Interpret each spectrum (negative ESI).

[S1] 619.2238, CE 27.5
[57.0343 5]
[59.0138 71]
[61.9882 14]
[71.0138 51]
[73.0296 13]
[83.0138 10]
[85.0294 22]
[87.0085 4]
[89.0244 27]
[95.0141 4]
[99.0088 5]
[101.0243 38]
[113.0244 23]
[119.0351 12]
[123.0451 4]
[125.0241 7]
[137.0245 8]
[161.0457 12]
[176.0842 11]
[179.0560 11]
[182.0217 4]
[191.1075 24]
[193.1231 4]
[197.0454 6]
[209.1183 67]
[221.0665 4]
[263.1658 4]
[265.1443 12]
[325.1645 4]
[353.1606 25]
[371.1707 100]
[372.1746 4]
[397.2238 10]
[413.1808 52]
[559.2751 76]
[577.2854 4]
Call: Tentative composition C27H39O16-. Confidence 0.64.
Assigned peaks: 57.0343 = C3H5O- | 59.0138 = C2H3O2- | 71.0138 = C3H3O2- | 73.0296 = C3H5O2- | 83.0138 = C4H3O2- | 85.0294 = C4H5O2- | 87.0085 = C3H3O3- | 89.0244 = C3H5O3- | 95.0141 = C5H3O2- | 99.0088 = C4H3O3- | 101.0243 = C4H5O3- | 113.0244 = C5H5O3- | 119.0351 = C4H7O4- | 125.0241 = C6H5O3- | 137.0245 = C7H5O3- | 161.0457 = C6H9O5- | 176.0842 = C11H12O2-• | 179.0560 = C6H11O6- | 191.1075 = C12H15O2- | 197.0454 = C9H9O5- | 209.1183 = C12H17O3- | 265.1443 = C15H21O4- | 353.1606 = C18H25O7- | 371.1707 = C18H27O8- | 397.2238 = C21H33O7- | 413.1808 = C20H29O9-

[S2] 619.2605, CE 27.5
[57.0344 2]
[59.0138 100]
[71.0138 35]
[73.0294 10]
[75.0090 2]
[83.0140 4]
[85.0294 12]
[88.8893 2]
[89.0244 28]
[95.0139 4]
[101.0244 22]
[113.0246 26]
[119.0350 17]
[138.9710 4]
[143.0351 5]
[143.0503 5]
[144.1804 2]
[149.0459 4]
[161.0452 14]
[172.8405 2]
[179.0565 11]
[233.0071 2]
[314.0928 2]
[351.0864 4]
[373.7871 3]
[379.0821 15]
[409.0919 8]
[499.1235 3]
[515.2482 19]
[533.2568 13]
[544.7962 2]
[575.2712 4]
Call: Likely formula C28H44O15 ([M-H]-, ion C28H43O15-). Confidence 0.73.
Assigned peaks: 59.0138 = C2H3O2- | 71.0138 = C3H3O2- | 73.0294 = C3H5O2- | 83.0140 = C4H3O2- | 85.0294 = C4H5O2- | 89.0244 = C3H5O3- | 95.0139 = C5H3O2- | 101.0244 = C4H5O3- | 113.0246 = C5H5O3- | 119.0350 = C4H7O4- | 143.0351 = C6H7O4- | 143.0503 = C10H7O- | 161.0452 = C6H9O5- | 179.0565 = C6H11O6-

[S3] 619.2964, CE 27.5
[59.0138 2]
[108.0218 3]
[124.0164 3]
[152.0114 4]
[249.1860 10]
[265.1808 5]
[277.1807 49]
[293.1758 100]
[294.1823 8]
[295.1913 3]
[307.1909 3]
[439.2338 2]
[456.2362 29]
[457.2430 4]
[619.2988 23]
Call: Tentative composition C29H47O14-. Confidence 0.79.
Assigned peaks: 249.1860 = C16H25O2- | 265.1808 = C16H25O3- | 277.1807 = C17H25O3- | 293.1758 = C17H25O4- | 456.2362 = C23H36O9-• | 619.2988 = C29H47O14- (precursor)

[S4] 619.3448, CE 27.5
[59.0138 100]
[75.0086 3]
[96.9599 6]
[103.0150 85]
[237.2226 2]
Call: Tentative formulas, best first: C29H51N2O12- (70% of fragment height). If C29H51N2O12-: assigned ions: 103.0150 C2H3N2O3-, 59.0138 C2H3O2-.

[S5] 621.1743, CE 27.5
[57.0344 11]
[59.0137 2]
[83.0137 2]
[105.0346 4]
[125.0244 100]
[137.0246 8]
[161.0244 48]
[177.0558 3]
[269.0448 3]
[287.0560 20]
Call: By mass alone: 125.0244 C6H5O3-, 57.0344 C3H5O-.

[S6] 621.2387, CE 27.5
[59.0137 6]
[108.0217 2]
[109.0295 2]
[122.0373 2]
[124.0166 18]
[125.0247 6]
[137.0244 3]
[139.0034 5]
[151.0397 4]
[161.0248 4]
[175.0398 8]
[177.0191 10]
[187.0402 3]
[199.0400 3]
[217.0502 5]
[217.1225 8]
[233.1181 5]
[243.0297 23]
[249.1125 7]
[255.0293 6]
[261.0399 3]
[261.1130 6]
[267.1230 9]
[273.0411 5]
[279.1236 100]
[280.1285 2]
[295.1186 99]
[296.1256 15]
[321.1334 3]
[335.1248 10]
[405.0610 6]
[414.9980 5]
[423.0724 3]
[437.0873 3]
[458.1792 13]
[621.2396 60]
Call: By mass alone: 125.0247 C6H5O3-, 59.0137 C2H3O2-. Tentative formulas, best first: C32H37N4O7S- (97% of fragment height).

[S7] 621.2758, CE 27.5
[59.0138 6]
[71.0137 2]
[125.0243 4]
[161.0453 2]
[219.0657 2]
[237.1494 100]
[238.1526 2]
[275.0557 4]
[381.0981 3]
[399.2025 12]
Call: Tentative composition C28H45O15-. Confidence 0.82.
Assigned peaks: 59.0138 = C2H3O2- | 237.1494 = C14H21O3- | 275.0557 = C14H11O6- | 399.2025 = C20H31O8-

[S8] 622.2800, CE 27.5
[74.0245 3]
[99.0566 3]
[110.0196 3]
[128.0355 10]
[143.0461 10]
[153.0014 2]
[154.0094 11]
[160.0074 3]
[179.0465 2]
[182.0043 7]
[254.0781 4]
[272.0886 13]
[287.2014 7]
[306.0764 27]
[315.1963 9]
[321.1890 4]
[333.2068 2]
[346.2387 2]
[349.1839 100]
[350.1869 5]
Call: Likely formula C30H45N3O9S ([M-H]-, ion C30H44N3O9S-). Confidence 0.77.
Assigned peaks: 128.0355 = C5H6NO3- | 143.0461 = C5H7N2O3- | 154.0094 = C7H6O2S-• | 254.0781 = C10H12N3O5- | 272.0886 = C10H14N3O6- | 287.2014 = C19H27O2- | 315.1963 = C20H27O3- | 321.1890 = C19H29O2S- | 349.1839 = C20H29O3S-

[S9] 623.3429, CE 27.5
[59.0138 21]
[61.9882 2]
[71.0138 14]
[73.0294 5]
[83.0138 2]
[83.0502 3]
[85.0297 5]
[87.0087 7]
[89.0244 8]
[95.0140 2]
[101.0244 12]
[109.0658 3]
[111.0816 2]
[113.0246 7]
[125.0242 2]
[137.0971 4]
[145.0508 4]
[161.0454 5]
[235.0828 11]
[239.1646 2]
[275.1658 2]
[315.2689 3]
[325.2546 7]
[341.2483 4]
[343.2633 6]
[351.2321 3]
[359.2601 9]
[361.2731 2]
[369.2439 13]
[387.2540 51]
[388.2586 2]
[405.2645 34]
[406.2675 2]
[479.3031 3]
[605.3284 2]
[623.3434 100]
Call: Tentative formulas, best first: C33H51O11- (100% of fragment height). If right, neutral C33H52O11, [M-H]-. If C33H51O11-: fragments: 479.3031 C27H43O7-, 405.2645 C24H37O5-, 387.2540 C24H35O4-, 369.2439 C24H33O3-, 359.2601 C23H35O3-, 351.2321 C24H31O2-, 343.2633 C23H35O2-, 341.2483 C23H33O2-, 325.2546 C23H33O-, 315.2689 C22H35O-, 275.1658 C17H23O3-, 235.0828 C9H15O7-, 161.0454 C6H9O5-, 145.0508 C6H9O4-, 137.0971 C9H13O-, 113.0246 C5H5O3-, 111.0816 C7H11O-, 109.0658 C7H9O-, 101.0244 C4H5O3-, 89.0244 C3H5O3-, 87.0087 C3H3O3-, 85.0297 C4H5O2-, 83.0502 C5H7O-, 73.0294 C3H5O2-, 71.0138 C3H3O2-, 59.0138 C2H3O2-.

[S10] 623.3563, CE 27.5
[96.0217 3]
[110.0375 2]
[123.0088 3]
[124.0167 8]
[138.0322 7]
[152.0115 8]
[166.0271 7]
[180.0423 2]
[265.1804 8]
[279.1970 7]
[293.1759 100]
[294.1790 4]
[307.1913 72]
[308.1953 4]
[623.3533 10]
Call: Not annotated.

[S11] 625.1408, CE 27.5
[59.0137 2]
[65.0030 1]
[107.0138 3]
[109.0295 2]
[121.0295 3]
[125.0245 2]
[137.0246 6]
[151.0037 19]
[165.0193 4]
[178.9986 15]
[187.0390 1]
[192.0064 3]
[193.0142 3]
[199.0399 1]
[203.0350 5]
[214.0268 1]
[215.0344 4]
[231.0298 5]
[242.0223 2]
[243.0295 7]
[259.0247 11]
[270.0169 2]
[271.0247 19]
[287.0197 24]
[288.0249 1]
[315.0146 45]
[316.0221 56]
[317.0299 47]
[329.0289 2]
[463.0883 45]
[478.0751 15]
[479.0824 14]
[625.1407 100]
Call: Tentatively CC1OC(OC2C(O)C(CO)OC(Oc3c(-c4cc(O)c(O)c(O)c4)oc4cc(O)cc(O)c4c3=O)C2O)C(O)C(O)C1O or a related isomer (C27H30O17, [M-H]-). Class: Flavonoids. Confidence 0.52.
Assigned peaks: 59.0137 = C2H3O2- | 121.0295 = C7H5O2- | 125.0245 = C6H5O3- | 137.0246 = C7H5O3- | 165.0193 = C8H5O4- | 193.0142 = C9H5O5- | 203.0350 = C11H7O4- | 215.0344 = C12H7O4- | 231.0298 = C12H7O5- | 243.0295 = C13H7O5- | 259.0247 = C13H7O6- | 316.0221 = C15H8O8-• | 317.0299 = C15H9O8- | 463.0883 = C21H19O12- | 478.0751 = C21H18O13-• | 479.0824 = C21H19O13- | 625.1407 = C27H29O17- (precursor)

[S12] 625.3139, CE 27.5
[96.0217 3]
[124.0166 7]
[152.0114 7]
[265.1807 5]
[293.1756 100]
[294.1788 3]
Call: Tentative formulas, best first: C34H45N2O9- (93% of fragment height).

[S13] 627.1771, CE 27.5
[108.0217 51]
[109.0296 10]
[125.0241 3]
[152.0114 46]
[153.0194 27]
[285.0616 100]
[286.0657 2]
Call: Tentative formulas, best first: C24H35O19- (94% of fragment height); C29H31N4O10S- (100% of fragment height). If right, neutral C24H36O19, [M-H]-. If C24H35O19-: main product ions: 285.0616 C12H13O8-, 153.0194 C7H5O4-, 109.0296 C6H5O2-.

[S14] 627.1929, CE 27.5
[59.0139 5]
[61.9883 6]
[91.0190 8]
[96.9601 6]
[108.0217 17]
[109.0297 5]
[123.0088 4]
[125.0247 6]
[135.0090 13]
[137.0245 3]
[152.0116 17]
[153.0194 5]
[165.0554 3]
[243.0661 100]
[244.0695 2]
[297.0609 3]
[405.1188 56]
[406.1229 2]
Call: Tentatively O=C(OCc1ccccc1)c1cccc(OC2OC(CO)C(O)C(O)C2O)c1OC1OC(CO)C(O)C(O)C1O or a related isomer (C26H32O14, [M+CH3COO]-). Confidence 0.51.
Candidates for C26H32O14 [M+CH3COO]-, with the chance of each: O=C(OCc1ccccc1)c1cccc(OC2OC(CO)C(O)C(O)C2O)c1OC1OC(CO)C(O)C(O)C1O, p=0.29 | O=C(OCc1ccccc1)c1cc(OC2OC(CO)C(O)C(O)C2O)ccc1OC1OC(CO)C(O)C(O)C1O (in silico), p=0.03 | not listed, p=0.68
Assigned peaks: 59.0139 = C2H3O2- | 108.0217 = C6H4O2-• | 109.0297 = C6H5O2- | 125.0247 = C6H5O3- | 152.0116 = C7H4O4-• | 153.0194 = C7H5O4- | 243.0661 = C14H11O4- | 405.1188 = C20H21O9-

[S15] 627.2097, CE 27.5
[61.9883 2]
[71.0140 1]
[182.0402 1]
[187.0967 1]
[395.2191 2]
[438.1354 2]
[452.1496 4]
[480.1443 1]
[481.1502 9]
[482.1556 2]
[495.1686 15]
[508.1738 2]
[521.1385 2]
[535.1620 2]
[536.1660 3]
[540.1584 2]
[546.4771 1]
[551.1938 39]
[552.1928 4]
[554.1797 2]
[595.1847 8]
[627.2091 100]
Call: Mass differences fit CH4O to 595.1847, C5H8O4 to 495.1686.

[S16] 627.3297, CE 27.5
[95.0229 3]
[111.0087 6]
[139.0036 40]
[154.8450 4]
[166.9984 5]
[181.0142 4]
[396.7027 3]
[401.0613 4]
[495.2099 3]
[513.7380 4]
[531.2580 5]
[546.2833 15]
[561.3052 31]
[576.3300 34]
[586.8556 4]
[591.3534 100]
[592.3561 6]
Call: Mass differences fit HCl to 591.3534. By mass alone: 111.0087 C5H3O3-.

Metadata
Organism listed for the study: Ardisia japonica
Mass spectrometer: Q Exactive
Project: Reference metabolome of Ardisia japonica, several tissues, redundant spectra removed
